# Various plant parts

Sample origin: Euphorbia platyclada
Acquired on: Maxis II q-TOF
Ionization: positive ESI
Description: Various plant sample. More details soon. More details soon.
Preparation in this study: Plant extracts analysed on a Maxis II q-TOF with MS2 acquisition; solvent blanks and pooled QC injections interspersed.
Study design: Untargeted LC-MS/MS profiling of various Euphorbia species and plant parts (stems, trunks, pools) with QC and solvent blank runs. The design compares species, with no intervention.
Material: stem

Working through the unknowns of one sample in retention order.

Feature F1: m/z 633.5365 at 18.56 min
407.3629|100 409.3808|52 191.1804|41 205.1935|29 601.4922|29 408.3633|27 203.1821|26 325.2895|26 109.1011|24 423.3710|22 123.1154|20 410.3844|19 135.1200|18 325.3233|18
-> Ranked ion formulas (unconfirmed): C42H69N2O2+, score 0.16. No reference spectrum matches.

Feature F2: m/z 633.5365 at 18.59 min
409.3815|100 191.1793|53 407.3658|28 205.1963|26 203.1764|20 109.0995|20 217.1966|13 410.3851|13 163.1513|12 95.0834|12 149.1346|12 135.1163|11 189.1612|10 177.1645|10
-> Ranked ion formulas (unconfirmed): C42H69N2O2+, score 0.13. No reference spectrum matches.

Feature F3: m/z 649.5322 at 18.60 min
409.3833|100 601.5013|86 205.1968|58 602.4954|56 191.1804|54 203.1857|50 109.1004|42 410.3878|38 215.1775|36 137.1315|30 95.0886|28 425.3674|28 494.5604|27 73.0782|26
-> No confident formula. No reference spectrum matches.

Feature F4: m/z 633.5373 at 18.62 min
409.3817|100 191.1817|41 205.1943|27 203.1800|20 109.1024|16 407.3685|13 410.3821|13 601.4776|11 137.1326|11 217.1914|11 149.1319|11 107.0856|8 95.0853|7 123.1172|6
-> Low-mass fragments fit 109.1024 C8H13+. No confident formula. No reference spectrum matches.

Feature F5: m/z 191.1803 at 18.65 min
191.1797|100 109.1005|36 [C8H13+ (C6H10 lost)] 135.1184|18 149.1319|13 105.0690|11 [C8H9+ (C6H14 lost)] 95.0858|9 [C7H11+ (C7H12 lost)] 133.0659|8 107.0835|7 [C8H11+ (C6H12 lost)] 93.0718|5 121.1007|4 157.0876|3 81.0714|3 [C6H9+] 83.0885|3 173.1475|3
-> Ion formula C14H23+; adduct and structure open. This scan alone may not settle the call. Confidence 0.91.

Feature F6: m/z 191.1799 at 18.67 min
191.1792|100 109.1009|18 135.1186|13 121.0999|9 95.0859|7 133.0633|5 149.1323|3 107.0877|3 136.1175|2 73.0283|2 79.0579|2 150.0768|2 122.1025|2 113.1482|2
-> Ion formula C14H23+; adduct and structure open. This scan alone may not settle the call.

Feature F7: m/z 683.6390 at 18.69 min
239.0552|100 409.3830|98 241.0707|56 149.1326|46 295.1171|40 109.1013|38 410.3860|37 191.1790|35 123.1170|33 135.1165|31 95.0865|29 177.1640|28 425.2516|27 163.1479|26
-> Low-mass fragments fit 95.0865 C7H11+. No confident formula. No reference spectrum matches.

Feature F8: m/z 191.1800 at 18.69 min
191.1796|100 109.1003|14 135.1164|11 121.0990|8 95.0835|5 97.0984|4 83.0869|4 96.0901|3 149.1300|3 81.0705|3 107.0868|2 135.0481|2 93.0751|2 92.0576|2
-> Best ion formula, uncertain: C14H23+.

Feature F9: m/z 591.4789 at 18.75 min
407.3671|100 [C30H47+] 177.1638|79 191.1799|60 121.1009|59 167.1062|55 [C10H15O2+] 135.1169|54 217.1960|51 [C16H25+] 425.3778|51 [C30H49O+] 149.0965|46 [C10H13O+] 149.1323|42 231.2106|41 [C17H27+] 175.1484|37 [C13H19+] 189.1635|36 163.1492|32
-> Best ion formula, uncertain: C40H63O3+. This scan alone may not settle the call. Confidence 0.73.

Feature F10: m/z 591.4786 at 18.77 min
407.3682|100 [C30H47+] 191.1799|80 177.1636|77 121.1014|64 135.1163|62 167.1070|59 [C10H15O2+] 217.1948|55 [C16H25+] 425.3765|51 [C30H49O+] 149.0972|50 [C10H13O+] 149.1315|50 189.1649|43 231.2120|39 [C17H27+] 408.3708|36 175.1492|36 [C13H19+]
-> Best ion formula, uncertain: C40H63O3+. This scan alone may not settle the call. Confidence 0.77.

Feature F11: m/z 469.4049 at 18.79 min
191.1804|100 409.3830|92 [C30H49+ (C2H4O2 lost)] 469.4017|80 [precursor] 219.2117|66 [C16H27+] 433.2985|45 203.1804|37 109.1008|27 [C8H13+] 451.4601|25 410.3876|21 163.1483|21 217.1966|19 [C16H25+] 189.1665|18 451.4708|16 451.4461|16
-> C32H53O2+; most likely C32H52O2 as [M+H]+. No structure assigned. Confidence 0.72.
Possible structures for C32H52O2 [M+H]+ (probability): beta-amyrin acetate, CC(=O)OC1CCC2(C)C(CCC3(C)C2CC=C2C4CC(C)(C)CCC4(C)CCC23C)C1(C)C: 7% | CC(=O)OC1CCC2(C)C(CCC3(C)C2CC=C2C4C(C)C(C)CCC4(C)CCC23C)C1(C)C: 7% | none of these: 86%

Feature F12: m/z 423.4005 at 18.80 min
423.3992|100 [precursor] 205.1949|51 [C15H25+] 191.1799|40 203.1797|40 149.1319|35 163.1479|32 217.1952|31 [C16H25+] 109.1017|27 [C8H13+] 95.0850|27 [C7H11+] 123.1164|26 135.1173|23 219.2108|20 [C16H27+] 407.3713|19 [C30H47+ (CH4 lost)] 299.2731|17 [C22H35+]
-> Best ion formula, uncertain: C31H51+. This scan alone may not settle the call. Confidence 0.80.

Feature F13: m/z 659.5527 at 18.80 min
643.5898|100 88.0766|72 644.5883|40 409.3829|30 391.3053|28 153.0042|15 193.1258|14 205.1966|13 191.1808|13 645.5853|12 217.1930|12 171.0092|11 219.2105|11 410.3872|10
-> Low-mass fragments fit 88.0766 C4H10NO+. No confident formula. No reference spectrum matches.

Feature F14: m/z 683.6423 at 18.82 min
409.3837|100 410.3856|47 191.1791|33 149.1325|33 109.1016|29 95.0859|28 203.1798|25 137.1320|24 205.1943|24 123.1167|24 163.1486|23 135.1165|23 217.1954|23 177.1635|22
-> Low-mass fragments fit 109.1016 C8H13+, 95.0859 C7H11+. Ranked ion formulas (unconfirmed): C45H83N2O2+, score 0.23. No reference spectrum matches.

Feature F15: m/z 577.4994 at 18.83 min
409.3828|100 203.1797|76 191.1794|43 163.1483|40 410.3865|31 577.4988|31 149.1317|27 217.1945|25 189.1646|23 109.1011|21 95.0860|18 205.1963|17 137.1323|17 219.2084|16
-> Ranked ion formulas (unconfirmed): C40H65O2+, score 0.68. Assuming C40H65O2+: peaks explained: 409.3828 C30H49+, 219.2084 C16H27+, 217.1945 C16H25+, 205.1963 C15H25+, 109.1011 C8H13+, 95.0860 C7H11+. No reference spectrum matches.

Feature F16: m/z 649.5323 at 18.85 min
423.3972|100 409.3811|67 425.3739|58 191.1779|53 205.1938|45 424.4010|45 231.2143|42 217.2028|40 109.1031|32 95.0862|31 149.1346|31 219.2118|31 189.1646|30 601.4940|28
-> Low-mass fragments fit 95.0862 C7H11+. Ranked ion formulas (unconfirmed): C42H69N2O3+, score 0.12. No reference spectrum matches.

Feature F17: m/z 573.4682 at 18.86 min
189.1636|100 407.3679|92 [C30H47+] 191.1792|48 201.1631|45 [C15H21+] 217.1958|34 [C16H25+] 203.1793|32 408.3727|31 109.1025|21 [C8H13+] 121.1013|19 163.1499|19 187.1463|18 [C14H19+] 149.1323|18 573.4661|16 [precursor] 123.1177|15
-> C40H61O2+; most likely C40H60O2 as [M+H]+. No structure assigned. Confidence 0.84.

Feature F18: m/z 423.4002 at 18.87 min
423.3993|100 [precursor] 205.1954|46 [C15H25+] 203.1796|33 149.1325|32 191.1794|32 217.1956|29 [C16H25+] 109.1017|21 [C8H13+] 123.1174|21 163.1487|20 219.2110|19 [C16H27+] 95.0858|17 [C7H11+] 135.1166|16 231.2112|15 [C17H27+] 299.2726|15 [C22H35+]
-> Best ion formula, uncertain: C31H51+. Confidence 0.80.

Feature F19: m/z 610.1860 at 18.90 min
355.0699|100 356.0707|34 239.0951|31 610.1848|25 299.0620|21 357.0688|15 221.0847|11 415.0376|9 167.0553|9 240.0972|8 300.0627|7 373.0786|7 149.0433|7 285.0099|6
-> Reads as siloxane background ion. Confidence 0.95.

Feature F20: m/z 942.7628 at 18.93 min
762.6971|100 [C48H92NO5+] 763.7013|51 [C52H91O3+] 744.6887|21 [C48H90NO4+] 745.6890|11 764.7031|11 924.7505|7 [C54H102NO10+ (H2O lost)] 925.7532|5
-> A weak lead: HexCer 48:2;O5, C54H103NO11, [M+H]+. Confidence 0.72.

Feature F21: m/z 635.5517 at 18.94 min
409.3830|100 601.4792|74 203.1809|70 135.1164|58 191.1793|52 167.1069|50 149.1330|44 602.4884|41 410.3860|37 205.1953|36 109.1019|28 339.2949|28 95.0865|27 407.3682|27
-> Low-mass fragments fit 109.1019 C8H13+, 95.0865 C7H11+. No confident formula. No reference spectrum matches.

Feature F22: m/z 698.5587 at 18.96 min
253.0710|100 [C12H13O6+] 327.1440|46 [C16H23O7+] 309.1337|39 [C16H21O6+] 439.2688|24 181.0502|16 [C9H9O4+] 271.0811|14 [C12H15O7+] 254.0751|13 328.1466|10 209.0807|10 [C11H13O4+] 235.0603|7 [C12H11O5+] 551.3931|6 310.1362|6 383.2086|6 440.2731|5
-> C40H76NO8+; most likely C40H72O8 as [M+NH4]+. No structure assigned. This scan alone may not settle the call. Confidence 0.79.

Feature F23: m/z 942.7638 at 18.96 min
762.6976|100 [C48H92NO5+] 763.6986|47 744.6868|21 [C48H90NO4+] 745.6876|10 764.6991|9 924.7426|7 [C54H102NO10+ (H2O lost)]
-> A weak lead: HexCer 48:2;O5, C54H103NO11, [M+H]+. Confidence 0.72.

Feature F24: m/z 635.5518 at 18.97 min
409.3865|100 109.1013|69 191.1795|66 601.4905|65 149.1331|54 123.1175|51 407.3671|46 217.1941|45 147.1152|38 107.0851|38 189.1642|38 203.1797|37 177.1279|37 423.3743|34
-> No confident formula. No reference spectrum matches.

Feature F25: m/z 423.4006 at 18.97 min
423.3996|100 [precursor] 205.1954|41 [C15H25+] 149.1328|37 203.1802|33 217.1952|30 [C16H25+] 163.1485|27 219.2110|27 [C16H27+] 191.1797|26 123.1170|26 109.1013|25 [C8H13+] 95.0859|19 [C7H11+] 135.1169|19 299.2733|18 [C22H35+] 177.1640|17
-> Best ion formula, uncertain: C31H51+. Confidence 0.80.

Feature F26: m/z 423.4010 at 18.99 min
423.3996|100 [precursor] 205.1953|38 [C15H25+] 149.1326|34 203.1798|30 217.1958|27 [C16H25+] 219.2110|26 [C16H27+] 191.1796|25 163.1483|23 123.1170|23 109.1012|22 [C8H13+] 95.0858|17 [C7H11+] 135.1168|17 299.2737|17 [C22H35+] 231.2107|16 [C17H27+]
-> Best ion formula, uncertain: C31H51+. Confidence 0.80.

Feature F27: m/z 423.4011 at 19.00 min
423.3998|100 [precursor] 205.1955|38 [C15H25+] 149.1328|35 203.1796|32 191.1799|26 217.1953|26 [C16H25+] 219.2112|25 [C16H27+] 163.1486|25 109.1015|22 [C8H13+] 123.1172|22 95.0858|19 [C7H11+] 135.1168|19 299.2741|18 [C22H35+] 231.2106|16 [C17H27+]
-> Best ion formula, uncertain: C31H51+. Confidence 0.80.

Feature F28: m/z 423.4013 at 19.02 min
423.3995|100 [precursor] 205.1957|35 [C15H25+] 149.1326|33 203.1799|32 217.1953|26 [C16H25+] 163.1481|26 219.2111|26 [C16H27+] 191.1797|25 109.1013|23 [C8H13+] 123.1171|23 135.1171|19 95.0859|18 [C7H11+] 299.2729|17 [C22H35+] 177.1638|15
-> Best ion formula, uncertain: C31H51+. Confidence 0.80.

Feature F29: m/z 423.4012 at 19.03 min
423.3995|100 [precursor] 149.1329|37 205.1954|37 [C15H25+] 203.1800|31 191.1796|26 217.1957|26 [C16H25+] 163.1483|26 219.2109|24 [C16H27+] 123.1173|24 109.1012|23 [C8H13+] 135.1172|19 95.0858|18 [C7H11+] 299.2732|17 [C22H35+] 231.2111|16 [C17H27+]
-> Best ion formula, uncertain: C31H51+. Confidence 0.80.
